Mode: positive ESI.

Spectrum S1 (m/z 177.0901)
mz 55.018 h 100.0 ann C3H3O+
mz 131.084 h 86.1
mz 149.096 h 80.6 ann C10H13O+ (loss of CO)
mz 116.063 h 59.6 ann C9H8+•
mz 177.090 h 58.0 ann precursor
mz 79.053 h 56.6 ann C6H7+ (loss of C5H6O2)
mz 162.067 h 54.4 ann C10H10O2+•
mz 93.070 h 54.0 ann C7H9+ (loss of C4H4O2)
mz 91.055 h 48.2 ann C7H7+ (loss of C4H6O2)
mz 115.054 h 46.1 ann C9H7+ (loss of C2H6O2)
mz 148.991 h 44.3
mz 121.064 h 44.0 ann C8H9O+ (loss of C3H4O)
mz 106.072 h 42.7
mz 98.984 h 32.5
mz 128.064 h 31.2
mz 107.086 h 24.5 ann C8H11+ (loss of C3H2O2)
mz 147.043 h 23.1 ann C9H7O2+ (loss of C2H6)
mz 121.097 h 20.3
mz 137.054 h 18.5
mz 43.018 h 17.3 ann C2H3O+
mz 111.040 h 17.3
mz 161.062 h 15.1
ID: Tentative composition C11H13O2+. Estimated probability 0.83.

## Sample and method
Species: Homo sapiens
Acquired on: 6545 Q-TOF LC/MS
Study: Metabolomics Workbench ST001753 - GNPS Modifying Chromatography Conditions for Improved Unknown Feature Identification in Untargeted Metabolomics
